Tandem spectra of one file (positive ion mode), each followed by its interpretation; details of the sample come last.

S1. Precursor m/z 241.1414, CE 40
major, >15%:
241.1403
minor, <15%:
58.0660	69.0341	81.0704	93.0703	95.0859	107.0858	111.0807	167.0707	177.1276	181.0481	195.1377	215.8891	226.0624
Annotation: Tentative composition C11H22NaO4+. Another ion of the same compound would help confirm this. The spectrum may be mixed. It comes off at 5.6 min.
Assigned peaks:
  241.1403 = C11H22NaO4+ (precursor)
  111.0807 = C7H11O+
  107.0858 = C8H11+
  95.0859 = C7H11+
  93.0703 = C7H9+
  81.0704 = C6H9+
  69.0341 = C4H5O+

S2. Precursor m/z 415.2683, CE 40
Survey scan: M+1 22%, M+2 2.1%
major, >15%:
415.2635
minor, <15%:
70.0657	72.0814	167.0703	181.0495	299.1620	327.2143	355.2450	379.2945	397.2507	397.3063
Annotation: Small ions: 72.0814 C4H10N+, 70.0657 C4H8N+. Formula: undetermined. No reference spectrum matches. It comes off at 5.7 min.

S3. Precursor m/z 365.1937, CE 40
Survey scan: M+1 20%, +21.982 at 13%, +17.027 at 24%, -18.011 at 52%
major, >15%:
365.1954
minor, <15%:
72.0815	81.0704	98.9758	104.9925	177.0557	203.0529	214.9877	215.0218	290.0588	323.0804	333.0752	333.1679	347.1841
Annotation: Precursor loses H2O to 347.1841, CH4O to 333.1679. Small ions: 81.0704 C6H9+, 72.0815 C4H10N+. Formula: undetermined. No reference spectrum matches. It comes off at 5.7 min.

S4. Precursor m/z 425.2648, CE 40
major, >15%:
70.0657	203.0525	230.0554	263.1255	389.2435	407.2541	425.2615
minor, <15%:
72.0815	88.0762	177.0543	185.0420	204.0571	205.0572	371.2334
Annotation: C22H37N2O6+; most likely C22H36N2O6 as [M+H]+. No structure assigned. The spectrum may be mixed. It comes off at 5.7 min.
Assigned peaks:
  425.2615 = C22H37N2O6+ (precursor)
  407.2541 = C22H35N2O5+ (loss of H2O)
  389.2435 = C22H33N2O4+ (loss of 2 H2O)
  371.2334 = C22H31N2O3+ (loss of 3 H2O)
  263.1255 = C10H19N2O6+
  177.0543 = C10H9O3+
  88.0762 = C4H10NO+
  72.0815 = C4H10N+
  70.0657 = C4H8N+

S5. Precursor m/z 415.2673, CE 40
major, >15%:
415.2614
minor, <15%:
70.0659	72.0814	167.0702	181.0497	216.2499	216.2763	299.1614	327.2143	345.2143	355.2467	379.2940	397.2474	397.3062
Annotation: Precursor loses C2H4O2 to 355.2467. Small ions: 72.0814 C4H10N+, 70.0659 C4H8N+. Formula: undetermined. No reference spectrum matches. The spectrum may be mixed. It comes off at 5.7 min.

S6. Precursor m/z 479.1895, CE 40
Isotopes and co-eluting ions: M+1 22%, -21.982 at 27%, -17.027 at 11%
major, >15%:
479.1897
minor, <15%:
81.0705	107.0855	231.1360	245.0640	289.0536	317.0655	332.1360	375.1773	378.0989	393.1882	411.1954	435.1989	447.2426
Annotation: C22H32NaO10+; most likely C22H32O10 as [M+Na]+. No structure assigned. It comes off at 5.7 min.
Possible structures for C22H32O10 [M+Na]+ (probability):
  CC1=CC(=O)CC(C)(C)C1C=CC(C)OC1OC(COC(=O)CC(=O)O)C(O)C(O)C1O (in silico), p=13%
  other, p=87%
Assigned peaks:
  479.1897 = C22H32NaO10+ (precursor)
  435.1989 = C21H32NaO8+ (loss of CO2)
  393.1882 = C19H30NaO7+ (loss of C3H2O3)
  289.0536 = C9H14NaO9+
  245.0640 = C8H14NaO7+
  231.1360 = C13H20NaO2+
  107.0855 = C8H11+
  81.0705 = C6H9+

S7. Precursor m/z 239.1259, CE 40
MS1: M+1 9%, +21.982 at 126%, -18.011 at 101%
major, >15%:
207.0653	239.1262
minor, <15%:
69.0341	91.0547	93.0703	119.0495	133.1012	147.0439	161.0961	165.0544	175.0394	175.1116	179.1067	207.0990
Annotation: Tentative composition C11H20NaO4+. Another ion of the same compound would help confirm this. It comes off at 5.7 min.
Assigned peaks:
  239.1262 = C11H20NaO4+ (precursor)
  207.0990 = C10H16NaO3+ (loss of CH4O)
  179.1067 = C11H15O2+ (loss of H5NaO2)
  161.0961 = C11H13O+ (loss of H7NaO3)
  133.1012 = C10H13+
  119.0495 = C8H7O+
  93.0703 = C7H9+
  91.0547 = C7H7+
  69.0341 = C4H5O+

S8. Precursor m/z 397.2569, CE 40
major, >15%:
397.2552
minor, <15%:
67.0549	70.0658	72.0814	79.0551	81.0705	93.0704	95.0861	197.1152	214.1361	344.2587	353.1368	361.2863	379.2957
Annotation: Small ions: 95.0861 C7H11+, 93.0704 C7H9+, 81.0705 C6H9+, 79.0551 C6H7+, 72.0814 C4H10N+, 70.0658 C4H8N+, 67.0549 C5H7+. Formula: undetermined. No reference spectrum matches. The spectrum may be mixed. It comes off at 5.7 min.

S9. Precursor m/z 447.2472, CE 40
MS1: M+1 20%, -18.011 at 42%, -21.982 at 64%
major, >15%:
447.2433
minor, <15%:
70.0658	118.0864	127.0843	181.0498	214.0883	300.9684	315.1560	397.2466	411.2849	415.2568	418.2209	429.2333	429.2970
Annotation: Small ions: 118.0864 C5H12NO2+, 70.0658 C4H8N+. Formula: undetermined. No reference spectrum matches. It comes off at 5.7 min.

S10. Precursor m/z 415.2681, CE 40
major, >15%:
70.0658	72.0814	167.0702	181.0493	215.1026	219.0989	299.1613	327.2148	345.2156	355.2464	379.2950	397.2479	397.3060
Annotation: Small ions: 72.0814 C4H10N+, 70.0658 C4H8N+. Formula: undetermined. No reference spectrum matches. The spectrum may be mixed. It comes off at 5.7 min.

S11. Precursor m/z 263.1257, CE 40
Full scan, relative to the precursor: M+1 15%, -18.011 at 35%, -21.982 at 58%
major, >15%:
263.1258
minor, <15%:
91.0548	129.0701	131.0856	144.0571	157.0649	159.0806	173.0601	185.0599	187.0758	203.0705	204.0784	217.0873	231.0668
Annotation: Small ions: 91.0548 C7H7+. Formula: undetermined. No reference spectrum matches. It comes off at 5.7 min.

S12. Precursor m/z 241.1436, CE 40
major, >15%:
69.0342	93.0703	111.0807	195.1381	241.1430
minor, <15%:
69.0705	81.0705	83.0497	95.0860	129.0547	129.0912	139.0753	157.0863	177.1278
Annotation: C13H21O4+; most likely C13H20O4 as [M+H]+. No structure assigned. The spectrum may be mixed. It comes off at 5.7 min.
Assigned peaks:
  241.1430 = C13H21O4+ (precursor)
  195.1381 = C12H19O2+ (loss of CH2O2)
  177.1278 = C12H17O+ (loss of CH2O2 + H2O)
  157.0863 = C8H13O3+ (loss of C5H8O)
  139.0753 = C8H11O2+
  129.0912 = C7H13O2+
  129.0547 = C6H9O3+
  111.0807 = C7H11O+
  95.0860 = C7H11+
  93.0703 = C7H9+
  83.0497 = C5H7O+
  81.0705 = C6H9+
  69.0705 = C5H9+
  69.0342 = C4H5O+

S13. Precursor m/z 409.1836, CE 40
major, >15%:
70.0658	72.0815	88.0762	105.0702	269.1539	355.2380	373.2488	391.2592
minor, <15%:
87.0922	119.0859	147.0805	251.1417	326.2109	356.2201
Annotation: Small ions: 119.0859 C9H11+, 105.0702 C8H9+, 88.0762 C4H10NO+, 87.0922 C4H11N2+, 72.0815 C4H10N+, 70.0658 C4H8N+. Formula: undetermined. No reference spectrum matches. The spectrum may be mixed. It comes off at 5.7 min.

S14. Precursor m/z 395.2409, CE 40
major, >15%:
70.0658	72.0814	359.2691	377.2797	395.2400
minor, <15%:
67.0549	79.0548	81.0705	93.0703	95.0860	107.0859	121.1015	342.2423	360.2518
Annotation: Small ions: 121.1015 C9H13+, 107.0859 C8H11+, 95.0860 C7H11+, 93.0703 C7H9+, 81.0705 C6H9+, 79.0548 C6H7+, 72.0814 C4H10N+, 70.0658 C4H8N+, 67.0549 C5H7+. Formula: undetermined. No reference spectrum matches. The spectrum may be mixed. It comes off at 5.7 min.

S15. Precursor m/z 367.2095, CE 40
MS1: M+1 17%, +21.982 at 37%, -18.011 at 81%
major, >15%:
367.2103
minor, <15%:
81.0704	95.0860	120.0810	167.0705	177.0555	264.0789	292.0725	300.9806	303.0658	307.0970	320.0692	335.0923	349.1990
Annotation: Precursor loses H2O to 349.1990. Small ions: 120.0810 C8H10N+, 95.0860 C7H11+, 81.0704 C6H9+. Formula: undetermined. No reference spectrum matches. It comes off at 5.7 min.

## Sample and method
Sample origin: Triticum aestivum
MS platform: Thermo Q Exactive HF-X Orbitrap
Strain: Zhoumai 22
Extract: 80% methanol
Method: positive polarity, C18
Material: grain
Sample: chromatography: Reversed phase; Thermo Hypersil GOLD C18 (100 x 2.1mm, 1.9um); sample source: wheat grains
Title: Comparative untargeted metabolomics analysis the wheat grains in cultivars zhengmai 7698 and zhoumai 22
Repository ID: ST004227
